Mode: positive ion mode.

Scan(SpectrumId="S1", ParentMz=221.0923, Z="1+", masses=[58.0660, 60.0817, 72.9378, 79.0550, 81.0343, 91.0549, 93.0706, 113.9638, 119.0498, 121.0654, 131.9744, 141.9591, 155.9753, 159.9695, 164.0708, 165.0551, 177.9564, 178.0867, 187.0867, 200.9731, 205.0979, 206.0819], heights=[26, 15, 5, 26, 15, 18, 100, 8, 13, 47, 5, 7, 8, 20, 7, 81, 6, 8, 6, 9, 12, 8], assignment=["C3H8N+", "", "", "C6H7+", "C5H5O+", "C7H7+", "C7H9+", "", "C8H7O+", "C8H9O+", "", "", "", "", "C9H10NO2+ (loss of C2H3NO)", "C9H9O3+ (loss of C2H4N2)", "", "C10H12NO2+ (loss of HNCO)", "", "", "", ""])
ID: Tentative composition C11H13N2O3+. Elutes at 20.8 min.

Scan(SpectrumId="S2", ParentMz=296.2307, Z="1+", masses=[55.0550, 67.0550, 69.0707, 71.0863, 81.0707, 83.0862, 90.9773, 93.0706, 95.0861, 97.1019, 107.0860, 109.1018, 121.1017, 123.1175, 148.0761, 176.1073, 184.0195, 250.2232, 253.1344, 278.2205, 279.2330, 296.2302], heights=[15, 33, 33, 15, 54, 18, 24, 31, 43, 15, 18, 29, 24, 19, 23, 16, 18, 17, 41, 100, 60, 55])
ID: Precursor loses H2O to 278.2205. Small ions: 97.1019 C7H13+, 95.0861 C7H11+, 93.0706 C7H9+, 83.0862 C6H11+, 81.0707 C6H9+, 71.0863 C5H11+, 69.0707 C5H9+, 67.0550 C5H7+. Elutes at 22.4 min.

Scan(SpectrumId="S3", ParentMz=297.2428, Z="1+", masses=[67.0551, 69.0707, 71.0864, 79.0549, 81.0707, 83.0861, 85.1017, 93.0706, 95.0862, 97.1018, 99.0811, 107.0860, 109.1015, 113.0966, 121.1015, 123.1170, 133.1012, 147.1172, 261.2216, 279.2323, 280.2362, 297.2421], heights=[46, 27, 40, 18, 53, 13, 23, 22, 61, 16, 24, 18, 18, 22, 22, 15, 14, 20, 23, 100, 28, 25], assignment=["C5H7+", "C5H9+", "C5H11+", "C6H7+", "C6H9+", "C6H11+", "C6H13+", "C7H9+", "C7H11+", "C7H13+", "C6H11O+", "C8H11+", "C8H13+", "C7H13O+", "C9H13+", "C9H15+", "C10H13+", "C11H15+", "", "", "", "C18H33O3+ precursor"])
ID: Composition C18H33O3+; not identified further. Elutes at 18.0 min.

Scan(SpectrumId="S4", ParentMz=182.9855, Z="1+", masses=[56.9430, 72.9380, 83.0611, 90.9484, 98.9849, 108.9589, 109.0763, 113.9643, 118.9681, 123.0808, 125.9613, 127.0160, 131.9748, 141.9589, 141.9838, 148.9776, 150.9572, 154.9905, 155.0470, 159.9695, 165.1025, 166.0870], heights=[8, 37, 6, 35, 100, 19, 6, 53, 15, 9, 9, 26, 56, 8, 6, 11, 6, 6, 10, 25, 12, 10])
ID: Likely inorganic or metal-containing ion. Elutes at 21.7 min.

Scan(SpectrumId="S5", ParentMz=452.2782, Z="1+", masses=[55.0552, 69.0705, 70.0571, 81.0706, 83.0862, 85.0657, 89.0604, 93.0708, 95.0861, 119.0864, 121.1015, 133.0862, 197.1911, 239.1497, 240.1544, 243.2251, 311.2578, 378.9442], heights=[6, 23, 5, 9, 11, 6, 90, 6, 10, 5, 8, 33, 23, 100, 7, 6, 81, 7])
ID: Composition C21H43NO7P+; not identified further. Elutes at 21.8 min.

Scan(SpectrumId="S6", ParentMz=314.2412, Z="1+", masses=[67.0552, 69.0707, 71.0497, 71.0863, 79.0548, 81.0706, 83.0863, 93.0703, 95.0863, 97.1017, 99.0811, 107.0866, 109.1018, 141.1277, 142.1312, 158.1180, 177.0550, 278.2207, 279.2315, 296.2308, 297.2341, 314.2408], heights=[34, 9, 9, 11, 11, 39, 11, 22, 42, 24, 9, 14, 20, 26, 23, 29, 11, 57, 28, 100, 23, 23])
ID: Composition C18H33O4+; not identified further. The selected precursor is its M+1 isotope peak. Elutes at 18.0 min.

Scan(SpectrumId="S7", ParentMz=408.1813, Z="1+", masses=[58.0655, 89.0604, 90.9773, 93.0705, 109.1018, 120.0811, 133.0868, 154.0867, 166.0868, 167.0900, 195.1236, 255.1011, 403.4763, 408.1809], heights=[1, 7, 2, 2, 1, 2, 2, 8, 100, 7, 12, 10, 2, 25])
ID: Small ions: 154.0867 C8H12NO2+, 89.0604 C4H9O2+. Elutes at 21.3 min.

Scan(SpectrumId="S8", ParentMz=420.2365, Z="1+", masses=[71.0864, 80.9483, 90.9772, 104.9633, 128.0325, 354.2177, 402.2264, 403.2305, 420.2342], heights=[5, 5, 4, 4, 7, 4, 100, 26, 24], assignment=["C5H11+", "", "", "", "C3H7NNaO3+", "", "C21H33NNaO5+ (loss of H2O)", "", "C21H35NNaO6+ precursor"])
ID: Tentative composition C21H35NNaO6+. Elutes at 20.0 min.

Scan(SpectrumId="S9", ParentMz=114.0918, Z="1+", masses=[55.0551, 68.0504, 69.0343, 69.0708, 70.0660, 72.0451, 72.0815, 79.0551, 80.0583, 84.0450, 86.0609, 96.0450, 96.0816, 97.0655, 114.0920], heights=[1, 2, 1, 4, 1, 1, 1, 5, 1, 1, 3, 1, 6, 2, 100], assignment=["C4H7+ (loss of C2H5NO)", "C4H6N+ (loss of C2H6O)", "C4H5O+ (loss of C2H7N)", "C5H9+ (loss of CH3NO)", "C4H8N+ (loss of C2H4O)", "C3H6NO+ (loss of C3H6)", "C4H10N+ (loss of C2H2O)", "C6H7+ (loss of H2O + NH3)", "", "C4H6NO+ (loss of C2H6)", "C4H8NO+ (loss of C2H4)", "", "C6H10N+ (loss of H2O)", "C6H9O+ (loss of NH3)", "C6H12NO+ precursor"])
ID: Ion C6H12NO+, likely [M+H]+ of C6H11NO; structure open. Elutes at 18.6 min.
Candidates for C6H11NO [M+H]+, with the chance of each: 0.13 Caprolactam, OC1=NCCCCC1; 0.11 3-iminohexan-2-one, CCCC(=N)C(C)=O; 0.03 1-imino-4-methylpentan-2-one, CC(C)CC(=O)C=N; 0.73 none of these

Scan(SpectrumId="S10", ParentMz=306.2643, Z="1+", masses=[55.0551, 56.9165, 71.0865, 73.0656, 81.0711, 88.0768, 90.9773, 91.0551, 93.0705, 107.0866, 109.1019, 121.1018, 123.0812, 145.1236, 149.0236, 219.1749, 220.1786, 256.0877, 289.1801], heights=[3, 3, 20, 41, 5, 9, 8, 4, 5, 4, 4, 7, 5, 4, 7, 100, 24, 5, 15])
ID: Tentative composition C16H36NO4+. The call may need more than this one scan. Some main peaks are unassigned, so the spectrum may be mixed. Elutes at 20.6 min.

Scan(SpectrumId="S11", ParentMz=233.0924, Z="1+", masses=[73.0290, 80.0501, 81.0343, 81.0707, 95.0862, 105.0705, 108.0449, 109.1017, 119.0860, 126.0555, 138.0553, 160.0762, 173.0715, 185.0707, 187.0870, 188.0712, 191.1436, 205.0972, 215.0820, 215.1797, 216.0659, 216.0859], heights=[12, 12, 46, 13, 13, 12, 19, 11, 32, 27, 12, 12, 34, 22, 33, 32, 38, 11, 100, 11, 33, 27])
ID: Precursor loses NH3 to 216.0659, H2O to 215.0820, CH2O2 to 187.0870, C2H4O2 to 173.0715. Small ions: 173.0715 C10H9N2O+, 160.0762 C10H10NO+, 138.0553 C7H8NO2+, 126.0555 C6H8NO2+, 119.0860 C9H11+, 109.1017 C8H13+, 108.0449 C6H6NO+, 105.0705 C8H9+, 95.0862 C7H11+, 81.0707 C6H9+, 81.0343 C5H5O+, 80.0501 C5H6N+, 73.0290 C3H5O2+. Elutes at 21.6 min.

Scan(SpectrumId="S12", ParentMz=360.1809, Z="1+", masses=[73.0292, 81.0704, 85.0294, 85.8759, 95.8592, 96.9230, 149.0599, 218.9871, 303.1947], heights=[100, 8, 8, 7, 6, 7, 11, 7, 8], assignment=["C3H5O2+", "C6H9+", "C4H5O2+", "", "", "", "C9H9O2+", "", ""])
ID: Tentative composition C20H26NO5+. Elutes at 22.0 min.

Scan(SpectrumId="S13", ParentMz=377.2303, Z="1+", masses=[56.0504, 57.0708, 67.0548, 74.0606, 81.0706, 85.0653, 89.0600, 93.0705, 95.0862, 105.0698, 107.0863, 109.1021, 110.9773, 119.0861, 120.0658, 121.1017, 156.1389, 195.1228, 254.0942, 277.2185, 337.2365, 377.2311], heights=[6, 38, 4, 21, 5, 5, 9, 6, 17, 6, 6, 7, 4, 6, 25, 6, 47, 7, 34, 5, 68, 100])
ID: Small ions: 156.1389 C9H18NO+, 121.1017 C9H13+, 120.0658 C4H10NO3+, 119.0861 C9H11+, 109.1021 C8H13+, 107.0863 C8H11+, 95.0862 C7H11+, 93.0705 C7H9+, 89.0600 C4H9O2+, 85.0653 C5H9O+, 81.0706 C6H9+, 74.0606 C3H8NO+, 67.0548 C5H7+. Elutes at 21.7 min.

Scan(SpectrumId="S14", ParentMz=580.3339, Z="1+", masses=[67.0550, 69.0706, 81.0707, 83.0498, 85.0290, 93.0706, 95.0862, 97.0655, 97.1021, 107.0859, 109.1017, 121.1019, 123.1173, 127.0396, 139.1129, 261.2220, 279.2328, 280.2357, 297.2430, 298.2469, 545.2972, 546.2997], heights=[8, 9, 19, 3, 7, 12, 16, 4, 3, 7, 10, 13, 10, 3, 12, 12, 31, 7, 100, 18, 15, 8], assignment=["C5H7+", "C5H9+", "C6H9+", "", "C4H5O2+", "C7H9+", "C7H11+", "", "", "C8H11+", "C8H13+", "C9H13+", "C9H15+", "", "C9H15O+", "C18H29O+", "C18H31O2+", "", "", "", "C27H45O11+ (loss of H2O + NH3)", ""])
ID: Ion C27H50NO12+, likely [M+NH4]+ of C27H46O12; structure open. Elutes at 18.2 min.

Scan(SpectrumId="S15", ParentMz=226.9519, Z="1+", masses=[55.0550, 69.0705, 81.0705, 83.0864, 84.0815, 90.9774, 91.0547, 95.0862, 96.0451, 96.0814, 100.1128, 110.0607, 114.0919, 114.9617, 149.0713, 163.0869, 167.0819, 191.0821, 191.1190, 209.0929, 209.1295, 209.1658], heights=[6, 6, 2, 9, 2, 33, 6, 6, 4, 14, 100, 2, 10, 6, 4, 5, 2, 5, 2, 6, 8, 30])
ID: No annotation. Elutes at 19.3 min.

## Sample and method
Source: Cyrtopodium glutiniferum
Instrument: Q Exactive Plus
Preparation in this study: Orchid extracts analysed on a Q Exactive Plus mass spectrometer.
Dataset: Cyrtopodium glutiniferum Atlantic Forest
